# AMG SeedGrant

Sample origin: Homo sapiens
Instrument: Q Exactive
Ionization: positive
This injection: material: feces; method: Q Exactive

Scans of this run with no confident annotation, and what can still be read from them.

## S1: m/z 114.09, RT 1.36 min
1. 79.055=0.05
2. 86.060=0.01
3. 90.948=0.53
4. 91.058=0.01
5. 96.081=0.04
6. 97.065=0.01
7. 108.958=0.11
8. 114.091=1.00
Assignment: Small ions: 96.081 C6H10N+.

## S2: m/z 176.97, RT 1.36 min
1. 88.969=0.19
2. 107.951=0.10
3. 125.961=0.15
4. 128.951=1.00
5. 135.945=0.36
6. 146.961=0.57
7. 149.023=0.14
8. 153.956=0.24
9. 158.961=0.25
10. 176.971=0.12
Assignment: Reads as inorganic or metal-containing ion. (p = 0.80)

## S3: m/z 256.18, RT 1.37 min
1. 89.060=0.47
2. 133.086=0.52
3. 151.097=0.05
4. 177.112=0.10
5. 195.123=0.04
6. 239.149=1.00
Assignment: Unassigned.

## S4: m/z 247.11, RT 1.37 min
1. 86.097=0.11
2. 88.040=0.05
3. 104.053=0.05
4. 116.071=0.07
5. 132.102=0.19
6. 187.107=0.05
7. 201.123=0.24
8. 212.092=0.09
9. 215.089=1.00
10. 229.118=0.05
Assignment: Small ions: 132.102 C6H14NO2+, 116.071 C5H10NO2+, 88.040 C3H6NO2+, 86.097 C5H12N+.

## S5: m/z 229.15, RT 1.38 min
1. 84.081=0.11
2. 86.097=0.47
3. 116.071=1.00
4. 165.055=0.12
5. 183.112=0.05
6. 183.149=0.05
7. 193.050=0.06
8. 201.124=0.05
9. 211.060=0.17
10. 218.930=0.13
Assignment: Small ions: 86.097 C5H12N+, 84.081 C5H10N+. Often a marker: 86.097 (leucine or isoleucine immonium); isomers are possible.

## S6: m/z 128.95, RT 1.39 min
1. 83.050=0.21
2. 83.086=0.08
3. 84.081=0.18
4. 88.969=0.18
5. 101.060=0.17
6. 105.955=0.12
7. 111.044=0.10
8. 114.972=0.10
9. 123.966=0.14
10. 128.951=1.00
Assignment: Reads as inorganic or metal-containing ion. A better scan would help confirm this. (p = 0.78)

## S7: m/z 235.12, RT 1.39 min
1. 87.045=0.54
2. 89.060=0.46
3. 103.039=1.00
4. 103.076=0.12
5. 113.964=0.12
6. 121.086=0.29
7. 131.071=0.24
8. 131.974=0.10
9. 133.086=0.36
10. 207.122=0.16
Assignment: Small ions: 103.076 C5H11O2+, 89.060 C4H9O2+, 87.045 C4H7O2+. Often a marker: 89.060 (polyethylene glycol unit); isomers are possible.

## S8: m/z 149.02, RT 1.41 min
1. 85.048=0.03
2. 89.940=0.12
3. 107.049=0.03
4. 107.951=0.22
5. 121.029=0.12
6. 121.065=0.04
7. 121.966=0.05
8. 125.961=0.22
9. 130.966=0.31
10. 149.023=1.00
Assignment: Reads as inorganic or metal-containing ion. (p = 0.80)
